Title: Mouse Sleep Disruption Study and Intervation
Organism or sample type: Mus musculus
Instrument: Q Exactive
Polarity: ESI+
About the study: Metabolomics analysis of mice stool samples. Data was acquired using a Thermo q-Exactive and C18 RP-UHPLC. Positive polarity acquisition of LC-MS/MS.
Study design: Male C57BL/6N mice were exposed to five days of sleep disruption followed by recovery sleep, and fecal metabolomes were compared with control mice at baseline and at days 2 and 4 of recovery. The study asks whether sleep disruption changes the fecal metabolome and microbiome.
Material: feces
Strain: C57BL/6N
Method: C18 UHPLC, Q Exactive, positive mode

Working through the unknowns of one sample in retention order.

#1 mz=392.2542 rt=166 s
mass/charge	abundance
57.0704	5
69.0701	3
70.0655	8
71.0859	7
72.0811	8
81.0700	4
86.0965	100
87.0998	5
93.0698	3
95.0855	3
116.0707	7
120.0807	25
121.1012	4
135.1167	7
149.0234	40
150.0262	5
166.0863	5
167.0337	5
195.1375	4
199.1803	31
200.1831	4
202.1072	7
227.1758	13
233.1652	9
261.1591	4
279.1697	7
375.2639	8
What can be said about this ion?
Tentatively Leu-Ile-Phe, CCC(C)C(NC(=O)C(N)CC(C)C)C(=O)NC(Cc1ccccc1)C(=O)O or a related isomer (C21H33N3O4, [M+H]+). Likely class: Polypeptides.
Peak formulas, by exact mass: 57.0704 C4H9+ | 70.0655 C4H8N+ | 71.0859 C5H11+ | 72.0811 C4H10N+ | 81.0700 C6H9+ | 86.0965 C5H12N+ | 116.0707 C5H10NO2+ | 120.0807 C8H10N+ | 135.1167 C10H15+ | 149.0234 C8H5O3+ | 166.0863 C9H12NO2+ | 167.0337 C8H7O4+ | 195.1375 C12H19O2+ (loss of C9H15N3O2) | 199.1803 C11H23N2O+ (loss of C10H11NO3) | 202.1072 C9H16NO4+ (loss of C12H18N2) | 227.1758 C12H23N2O2+ (loss of C9H11NO2) | 233.1652 C14H21N2O+ (loss of C7H13NO3) | 279.1697 C15H23N2O3+ (loss of C6H11NO)

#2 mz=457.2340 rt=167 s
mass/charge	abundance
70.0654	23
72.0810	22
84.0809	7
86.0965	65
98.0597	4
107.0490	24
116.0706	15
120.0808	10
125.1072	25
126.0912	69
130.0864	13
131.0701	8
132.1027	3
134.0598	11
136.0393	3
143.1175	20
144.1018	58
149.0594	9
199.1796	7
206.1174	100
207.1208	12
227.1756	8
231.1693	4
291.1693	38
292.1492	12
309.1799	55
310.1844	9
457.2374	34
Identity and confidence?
By mass alone: 130.0864 C6H12NO2+, 125.1072 C7H13N2+, 120.0808 C8H10N+, 116.0706 C5H10NO2+, 86.0965 C5H12N+, 84.0809 C5H10N+, 72.0810 C4H10N+, 70.0654 C4H8N+. Possible markers: 86.0965 (leucine or isoleucine immonium), 70.0654 (proline immonium).

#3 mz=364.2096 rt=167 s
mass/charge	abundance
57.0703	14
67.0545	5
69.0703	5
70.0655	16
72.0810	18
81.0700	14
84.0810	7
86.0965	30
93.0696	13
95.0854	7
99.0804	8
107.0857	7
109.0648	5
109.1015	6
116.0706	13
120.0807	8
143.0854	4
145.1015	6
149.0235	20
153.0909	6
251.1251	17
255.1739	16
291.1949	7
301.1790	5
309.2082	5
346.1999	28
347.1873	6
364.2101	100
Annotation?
Ion formula probably C20H30NO5+. A better scan would help confirm this.
Peak formulas, by exact mass: 57.0703 C4H9+ | 67.0545 C5H7+ | 69.0703 C5H9+ | 70.0655 C4H8N+ | 72.0810 C4H10N+ | 81.0700 C6H9+ | 84.0810 C5H10N+ | 86.0965 C5H12N+ | 93.0696 C7H9+ | 95.0854 C7H11+ | 99.0804 C6H11O+ | 107.0857 C8H11+ | 109.0648 C7H9O+ | 109.1015 C8H13+ | 116.0706 C5H10NO2+ | 120.0807 C8H10N+ | 143.0854 C11H11+ | 145.1015 C11H13+ | 149.0235 C8H5O3+ | 153.0909 C9H13O2+ | 255.1739 C18H23O+ (loss of C2H7NO4) | 291.1949 C18H27O3+ (loss of C2H3NO2) | 301.1790 C19H25O3+ (loss of CH5NO2) | 346.1999 C20H28NO4+ (loss of H2O) | 364.2101 C20H30NO5+ precursor

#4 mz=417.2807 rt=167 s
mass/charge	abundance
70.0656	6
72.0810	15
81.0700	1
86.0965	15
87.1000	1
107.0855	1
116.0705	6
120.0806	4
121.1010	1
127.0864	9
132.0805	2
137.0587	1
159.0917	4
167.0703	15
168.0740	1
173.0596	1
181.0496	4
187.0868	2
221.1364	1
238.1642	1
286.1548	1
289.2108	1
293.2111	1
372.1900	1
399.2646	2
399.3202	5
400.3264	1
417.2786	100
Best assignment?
By mass alone: 159.0917 C10H11N2+, 132.0805 C9H10N+, 121.1010 C9H13+, 120.0806 C8H10N+, 116.0705 C5H10NO2+, 107.0855 C8H11+, 86.0965 C5H12N+, 81.0700 C6H9+, 72.0810 C4H10N+, 70.0656 C4H8N+. Possible markers: 159.0917 (tryptophan immonium), 120.0806 (phenylalanine immonium), 86.0965 (leucine or isoleucine immonium).

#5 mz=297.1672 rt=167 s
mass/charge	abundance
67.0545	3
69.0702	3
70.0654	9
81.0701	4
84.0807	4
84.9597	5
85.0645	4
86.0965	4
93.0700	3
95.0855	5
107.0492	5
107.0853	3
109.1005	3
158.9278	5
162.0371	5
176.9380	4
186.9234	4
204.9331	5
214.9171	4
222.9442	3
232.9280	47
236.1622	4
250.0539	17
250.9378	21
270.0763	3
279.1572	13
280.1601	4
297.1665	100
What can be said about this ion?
Precursor loses H2O to 279.1572. By mass alone: 109.1005 C8H13+, 107.0853 C8H11+, 95.0855 C7H11+, 93.0700 C7H9+, 86.0965 C5H12N+, 84.0807 C5H10N+, 81.0701 C6H9+, 70.0654 C4H8N+, 69.0702 C5H9+, 67.0545 C5H7+. Possible markers: 70.0654 (proline immonium).

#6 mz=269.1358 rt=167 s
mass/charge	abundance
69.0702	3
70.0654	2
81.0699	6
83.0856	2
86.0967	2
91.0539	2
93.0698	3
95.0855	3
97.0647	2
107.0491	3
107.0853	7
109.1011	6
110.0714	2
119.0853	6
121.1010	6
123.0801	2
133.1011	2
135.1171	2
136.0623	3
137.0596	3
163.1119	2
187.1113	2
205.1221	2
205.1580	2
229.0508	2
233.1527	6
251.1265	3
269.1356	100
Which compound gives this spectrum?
Precursor loses H2O to 251.1265. By mass alone: 133.1011 C10H13+, 119.0853 C9H11+, 109.1011 C8H13+, 107.0853 C8H11+, 95.0855 C7H11+, 93.0698 C7H9+, 91.0539 C7H7+, 86.0967 C5H12N+, 83.0856 C6H11+, 81.0699 C6H9+, 70.0654 C4H8N+, 69.0702 C5H9+. Possible markers: 91.0539 (benzyl or tropylium), 86.0967 (leucine or isoleucine immonium), 70.0654 (proline immonium).

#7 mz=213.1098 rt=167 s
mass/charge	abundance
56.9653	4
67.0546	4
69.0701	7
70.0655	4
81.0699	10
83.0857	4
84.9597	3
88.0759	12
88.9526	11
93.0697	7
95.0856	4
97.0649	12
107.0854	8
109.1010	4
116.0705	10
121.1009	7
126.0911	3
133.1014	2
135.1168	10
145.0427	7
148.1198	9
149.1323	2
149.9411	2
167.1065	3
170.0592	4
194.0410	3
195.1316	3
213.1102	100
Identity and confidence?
By mass alone: 88.0759 C4H10NO+, 83.0857 C6H11+, 70.0655 C4H8N+, 69.0701 C5H9+. Possible markers: 70.0655 (proline immonium).

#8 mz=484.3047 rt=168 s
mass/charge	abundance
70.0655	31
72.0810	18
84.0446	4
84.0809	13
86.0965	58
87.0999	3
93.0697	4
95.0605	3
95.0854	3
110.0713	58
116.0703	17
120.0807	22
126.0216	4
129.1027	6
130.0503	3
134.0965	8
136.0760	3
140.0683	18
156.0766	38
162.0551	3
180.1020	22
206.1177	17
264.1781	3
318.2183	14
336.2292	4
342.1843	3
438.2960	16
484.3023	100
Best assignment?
By mass alone: 156.0766 C6H10N3O2+, 136.0760 C8H10NO+, 134.0965 C9H12N+, 129.1027 C6H13N2O+, 120.0807 C8H10N+, 116.0703 C5H10NO2+, 95.0854 C7H11+, 95.0605 C5H7N2+, 93.0697 C7H9+, 86.0965 C5H12N+, 84.0809 C5H10N+, 84.0446 C4H6NO+, 72.0810 C4H10N+, 70.0655 C4H8N+. Possible markers: 120.0807 (phenylalanine immonium), 86.0965 (leucine or isoleucine immonium), 84.0809 (lysine or pipecolate immonium).

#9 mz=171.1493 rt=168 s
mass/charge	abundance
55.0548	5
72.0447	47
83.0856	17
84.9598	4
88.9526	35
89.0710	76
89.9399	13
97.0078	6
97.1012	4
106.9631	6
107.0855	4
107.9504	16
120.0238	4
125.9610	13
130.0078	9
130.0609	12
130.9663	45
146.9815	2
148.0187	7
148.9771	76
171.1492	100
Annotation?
Tentatively 3-Cyclohexyl-1,1-dimethylurea, CN(C)C(=O)NC1CCCCC1 (C9H18N2O, [M+H]+).

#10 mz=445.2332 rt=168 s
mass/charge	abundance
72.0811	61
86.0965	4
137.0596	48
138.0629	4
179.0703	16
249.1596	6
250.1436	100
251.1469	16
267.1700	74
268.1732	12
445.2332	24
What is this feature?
Tentatively JBIR-94, COc1cc(CCC(=O)NCCCCNC(=O)CCc2ccc(O)c(OC)c2)ccc1O (C24H32N2O6, [M+H]+). Likely class: Phenols.
Peak formulas, by exact mass: 72.0811 C4H10N+ | 137.0596 C8H9O2+ | 179.0703 C10H11O3+ | 249.1596 C14H21N2O2+ (loss of C10H12O4) | 250.1436 C14H20NO3+ (loss of C10H13NO3) | 267.1700 C14H23N2O3+ (loss of C10H10O3) | 445.2332 C24H33N2O6+ precursor
Possible structures for C24H32N2O6 [M+H]+ (probability): 70% JBIR-94, COc1cc(CCC(=O)NCCCCNC(=O)CCc2ccc(O)c(OC)c2)ccc1O | 30% not listed

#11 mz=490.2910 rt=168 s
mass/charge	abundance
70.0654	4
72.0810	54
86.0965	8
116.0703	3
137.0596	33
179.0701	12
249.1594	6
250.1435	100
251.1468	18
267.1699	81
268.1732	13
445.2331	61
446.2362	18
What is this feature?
Ion formula probably C26H40N3O6+.
Peak formulas, by exact mass: 70.0654 C4H8N+ | 72.0810 C4H10N+ | 86.0965 C5H12N+ | 137.0596 C8H9O2+ | 179.0701 C10H11O3+ | 249.1594 C14H21N2O2+ | 250.1435 C14H20NO3+ | 267.1699 C14H23N2O3+ | 445.2331 C24H33N2O6+ (loss of C2H7N)

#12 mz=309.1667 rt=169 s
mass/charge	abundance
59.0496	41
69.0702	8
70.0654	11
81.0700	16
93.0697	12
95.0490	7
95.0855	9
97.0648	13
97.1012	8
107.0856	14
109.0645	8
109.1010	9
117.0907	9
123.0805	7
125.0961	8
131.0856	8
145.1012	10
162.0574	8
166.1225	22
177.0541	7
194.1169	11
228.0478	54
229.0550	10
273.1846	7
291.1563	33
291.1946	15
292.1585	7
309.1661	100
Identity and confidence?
Precursor loses H2O to 291.1563. By mass alone: 145.1012 C11H13+, 131.0856 C10H11+, 125.0961 C8H13O+, 123.0805 C8H11O+, 109.1010 C8H13+, 107.0856 C8H11+, 97.1012 C7H13+, 97.0648 C6H9O+, 95.0855 C7H11+, 93.0697 C7H9+, 81.0700 C6H9+, 70.0654 C4H8N+, 69.0702 C5H9+, 59.0496 C3H7O+. Possible markers: 70.0654 (proline immonium).

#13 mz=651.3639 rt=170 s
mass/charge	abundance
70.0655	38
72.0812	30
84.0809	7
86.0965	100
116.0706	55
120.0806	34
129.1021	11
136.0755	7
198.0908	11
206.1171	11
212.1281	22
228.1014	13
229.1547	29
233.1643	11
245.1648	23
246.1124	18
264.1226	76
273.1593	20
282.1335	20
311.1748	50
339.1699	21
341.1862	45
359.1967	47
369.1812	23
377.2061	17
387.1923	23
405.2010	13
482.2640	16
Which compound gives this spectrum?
By mass alone: 120.0806 C8H10N+, 116.0706 C5H10NO2+, 86.0965 C5H12N+, 84.0809 C5H10N+, 72.0812 C4H10N+, 70.0655 C4H8N+. Possible markers: 120.0806 (phenylalanine immonium), 86.0965 (leucine or isoleucine immonium), 70.0655 (proline immonium).

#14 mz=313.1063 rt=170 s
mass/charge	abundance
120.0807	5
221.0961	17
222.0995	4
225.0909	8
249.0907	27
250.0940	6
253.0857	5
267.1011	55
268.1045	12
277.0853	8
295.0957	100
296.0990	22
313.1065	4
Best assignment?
Likely formula C18H16O5 ([M+H]+, ion C18H17O5+).
Peak formulas, by exact mass: 221.0961 C16H13O+ (loss of C2H4O4) | 225.0909 C15H13O2+ (loss of C3H4O3) | 249.0907 C17H13O2+ (loss of CH2O2 + H2O) | 253.0857 C16H13O3+ (loss of C2H4O2) | 267.1011 C17H15O3+ (loss of CH2O2) | 277.0853 C18H13O3+ (loss of 2 H2O) | 295.0957 C18H15O4+ (loss of H2O) | 313.1065 C18H17O5+ precursor

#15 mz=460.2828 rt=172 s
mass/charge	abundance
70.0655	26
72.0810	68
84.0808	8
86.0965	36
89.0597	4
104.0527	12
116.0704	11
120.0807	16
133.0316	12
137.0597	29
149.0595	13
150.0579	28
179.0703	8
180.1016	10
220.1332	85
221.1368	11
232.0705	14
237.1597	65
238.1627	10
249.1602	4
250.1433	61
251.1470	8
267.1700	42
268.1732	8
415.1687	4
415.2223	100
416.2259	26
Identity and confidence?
By mass alone: 120.0807 C8H10N+, 116.0704 C5H10NO2+, 86.0965 C5H12N+, 84.0808 C5H10N+, 72.0810 C4H10N+, 70.0655 C4H8N+. Possible markers: 120.0807 (phenylalanine immonium), 86.0965 (leucine or isoleucine immonium), 70.0655 (proline immonium).
